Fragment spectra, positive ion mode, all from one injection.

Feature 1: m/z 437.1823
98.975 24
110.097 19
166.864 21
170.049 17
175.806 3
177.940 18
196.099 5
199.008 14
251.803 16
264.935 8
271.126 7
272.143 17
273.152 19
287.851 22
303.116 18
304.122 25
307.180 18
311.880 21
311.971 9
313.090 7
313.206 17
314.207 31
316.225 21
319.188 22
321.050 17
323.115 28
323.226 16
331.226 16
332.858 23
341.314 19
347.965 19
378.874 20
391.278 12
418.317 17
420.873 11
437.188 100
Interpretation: Best ion formula, uncertain: C26H26N2NaO3+. This ion alone may not settle the call. Much of the strong signal is not assigned to this ion. tR 327 s.

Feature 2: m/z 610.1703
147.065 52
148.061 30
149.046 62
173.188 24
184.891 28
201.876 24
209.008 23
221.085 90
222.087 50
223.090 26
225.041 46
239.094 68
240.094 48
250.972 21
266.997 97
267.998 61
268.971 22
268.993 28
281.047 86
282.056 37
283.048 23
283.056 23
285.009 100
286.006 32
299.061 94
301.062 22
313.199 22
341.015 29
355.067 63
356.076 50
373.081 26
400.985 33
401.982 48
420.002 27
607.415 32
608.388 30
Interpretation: Reads as siloxane background ion. This scan alone may not settle the call. Confidence 0.91. tR 517 s.

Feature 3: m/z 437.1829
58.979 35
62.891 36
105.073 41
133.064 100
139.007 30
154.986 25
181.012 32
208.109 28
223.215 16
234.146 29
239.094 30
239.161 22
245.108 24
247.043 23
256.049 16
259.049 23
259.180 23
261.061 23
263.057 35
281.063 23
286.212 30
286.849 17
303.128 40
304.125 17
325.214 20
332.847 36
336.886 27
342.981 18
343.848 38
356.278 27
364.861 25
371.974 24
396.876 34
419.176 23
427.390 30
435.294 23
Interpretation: Best ion formula, uncertain: C26H26N2NaO3+. This ion alone may not settle the call. tR 328 s.

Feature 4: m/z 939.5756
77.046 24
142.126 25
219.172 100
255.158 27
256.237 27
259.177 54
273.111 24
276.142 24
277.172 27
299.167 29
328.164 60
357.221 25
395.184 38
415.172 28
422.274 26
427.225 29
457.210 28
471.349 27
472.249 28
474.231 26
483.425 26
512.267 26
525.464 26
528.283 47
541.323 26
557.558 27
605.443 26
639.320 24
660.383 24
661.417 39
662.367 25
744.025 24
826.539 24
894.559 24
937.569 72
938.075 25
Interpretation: Best ion formula, uncertain: C56H86NaO6P2+. This ion alone may not settle the call. Confidence 0.56. tR 496 s.

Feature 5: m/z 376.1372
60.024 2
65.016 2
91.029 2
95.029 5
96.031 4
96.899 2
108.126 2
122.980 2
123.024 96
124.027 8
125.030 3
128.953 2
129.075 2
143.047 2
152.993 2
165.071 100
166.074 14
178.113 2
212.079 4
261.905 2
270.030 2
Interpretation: The ion is C20H26NO2S2+. This scan alone may not settle the call. Confidence 0.93. tR 229 s.

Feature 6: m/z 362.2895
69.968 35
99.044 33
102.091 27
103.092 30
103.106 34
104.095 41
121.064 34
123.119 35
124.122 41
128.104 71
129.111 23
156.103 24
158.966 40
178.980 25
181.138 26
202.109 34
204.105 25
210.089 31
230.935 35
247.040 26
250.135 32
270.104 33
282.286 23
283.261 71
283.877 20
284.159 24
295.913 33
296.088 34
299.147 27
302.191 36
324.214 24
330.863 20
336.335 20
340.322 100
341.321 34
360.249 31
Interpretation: Best ion formula, uncertain: C19H40NO5+. This scan alone may not settle the call. Much of the strong signal is not assigned to this ion. tR 335 s.

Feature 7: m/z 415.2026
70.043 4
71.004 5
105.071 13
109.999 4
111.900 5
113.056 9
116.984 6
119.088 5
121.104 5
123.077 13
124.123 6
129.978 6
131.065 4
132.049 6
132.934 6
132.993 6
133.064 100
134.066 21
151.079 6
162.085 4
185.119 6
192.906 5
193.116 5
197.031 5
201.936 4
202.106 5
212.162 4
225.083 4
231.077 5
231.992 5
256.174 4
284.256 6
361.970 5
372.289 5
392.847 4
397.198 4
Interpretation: Best ion formula, uncertain: C26H27N2O3+. This scan alone may not settle the call. Confidence 0.75. tR 339 s.
Assigned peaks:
- 105.071: C8H9+
- 123.077: C3H11N2O3+
- 133.064: C9H9O+

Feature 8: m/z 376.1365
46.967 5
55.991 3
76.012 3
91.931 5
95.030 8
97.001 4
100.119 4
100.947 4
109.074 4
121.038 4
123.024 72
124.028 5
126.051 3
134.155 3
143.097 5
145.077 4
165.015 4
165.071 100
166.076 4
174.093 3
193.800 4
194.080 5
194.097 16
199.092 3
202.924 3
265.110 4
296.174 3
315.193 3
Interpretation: Tentatively Cc1onc(-c2ccccc2)c1C(=O)NCC1NC(C(=O)O)C(C)(C)S1 (C18H21N3O4S, [M+H]+). This scan alone may not settle the call. Confidence 0.64. tR 228 s.
Ranked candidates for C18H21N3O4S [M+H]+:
- Cc1onc(-c2ccccc2)c1C(=O)NCC1NC(C(=O)O)C(C)(C)S1, p=64%
- not listed, p=36%
Assigned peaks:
- 194.080: C10H12NO3+

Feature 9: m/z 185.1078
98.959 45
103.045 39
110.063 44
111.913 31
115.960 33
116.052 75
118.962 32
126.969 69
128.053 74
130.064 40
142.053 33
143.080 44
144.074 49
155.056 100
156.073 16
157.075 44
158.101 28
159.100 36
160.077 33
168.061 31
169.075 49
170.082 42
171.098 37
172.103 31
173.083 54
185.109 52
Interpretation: Best ion formula, uncertain: C12H13N2+. This scan alone may not settle the call. Much of the strong signal is not assigned to this ion. tR 505 s.

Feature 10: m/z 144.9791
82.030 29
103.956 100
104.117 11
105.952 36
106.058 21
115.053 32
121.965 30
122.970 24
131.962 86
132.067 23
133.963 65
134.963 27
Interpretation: Reads as inorganic or metal-containing ion. This scan alone may not settle the call. Confidence 0.78. tR 504 s.

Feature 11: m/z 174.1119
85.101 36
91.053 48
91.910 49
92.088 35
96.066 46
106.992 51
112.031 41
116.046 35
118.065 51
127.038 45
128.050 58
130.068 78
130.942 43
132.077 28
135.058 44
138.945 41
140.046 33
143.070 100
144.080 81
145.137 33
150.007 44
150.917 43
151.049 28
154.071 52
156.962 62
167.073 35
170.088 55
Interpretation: Best ion formula, uncertain: C8H16NO3+. Much of the strong signal is not assigned to this ion. tR 113 s.

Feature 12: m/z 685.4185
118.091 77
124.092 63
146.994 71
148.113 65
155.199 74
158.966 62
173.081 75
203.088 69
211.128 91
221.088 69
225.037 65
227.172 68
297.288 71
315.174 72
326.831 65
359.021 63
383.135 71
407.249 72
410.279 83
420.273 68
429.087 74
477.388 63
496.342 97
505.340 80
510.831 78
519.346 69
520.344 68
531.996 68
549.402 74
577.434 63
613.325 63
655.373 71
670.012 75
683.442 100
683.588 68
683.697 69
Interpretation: Best ion formula, uncertain: C42H63KO3P+. This ion alone may not settle the call. tR 514 s.

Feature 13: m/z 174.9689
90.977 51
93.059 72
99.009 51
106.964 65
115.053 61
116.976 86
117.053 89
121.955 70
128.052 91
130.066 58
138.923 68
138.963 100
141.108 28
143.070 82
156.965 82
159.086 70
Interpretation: Reads as inorganic or metal-containing ion. This scan alone may not settle the call. Confidence 0.69. tR 105 s.

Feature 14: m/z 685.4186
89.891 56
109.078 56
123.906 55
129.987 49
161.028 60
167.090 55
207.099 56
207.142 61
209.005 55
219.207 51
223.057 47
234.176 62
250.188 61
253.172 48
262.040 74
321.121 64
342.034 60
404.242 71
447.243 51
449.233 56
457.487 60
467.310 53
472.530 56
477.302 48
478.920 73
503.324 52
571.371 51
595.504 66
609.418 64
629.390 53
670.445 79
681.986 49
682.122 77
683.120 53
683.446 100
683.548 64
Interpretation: Best ion formula, uncertain: C42H63KO3P+. This ion alone may not settle the call. tR 513 s.

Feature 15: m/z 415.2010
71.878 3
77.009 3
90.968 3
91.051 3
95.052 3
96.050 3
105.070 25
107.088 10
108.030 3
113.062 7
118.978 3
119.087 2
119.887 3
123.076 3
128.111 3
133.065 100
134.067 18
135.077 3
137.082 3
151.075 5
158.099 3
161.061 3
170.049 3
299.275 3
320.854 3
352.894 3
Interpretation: Best ion formula, uncertain: C26H27N2O3+. This scan alone may not settle the call. Confidence 0.70. tR 329 s.
Assigned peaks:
- 105.070: C8H9+
- 133.065: C9H9O+
- 151.075: C9H11O2+

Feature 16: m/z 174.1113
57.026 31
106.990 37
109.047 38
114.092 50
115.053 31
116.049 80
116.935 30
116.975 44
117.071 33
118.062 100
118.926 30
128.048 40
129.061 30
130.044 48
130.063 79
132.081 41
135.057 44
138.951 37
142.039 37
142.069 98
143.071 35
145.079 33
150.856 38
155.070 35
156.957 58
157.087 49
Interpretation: Best ion formula, uncertain: C8H16NO3+. Much of the strong signal is not assigned to this ion. tR 120 s.

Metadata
MS platform: maXis
Preparation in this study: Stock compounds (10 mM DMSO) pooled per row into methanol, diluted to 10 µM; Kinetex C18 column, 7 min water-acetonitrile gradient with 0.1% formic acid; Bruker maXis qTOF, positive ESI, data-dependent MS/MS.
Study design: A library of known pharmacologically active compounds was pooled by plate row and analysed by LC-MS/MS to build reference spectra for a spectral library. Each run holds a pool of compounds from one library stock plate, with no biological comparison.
Sample: run type: standard; dose: 10 µM; extract: methanol
Data set: NIH Pharmacologically Active Library
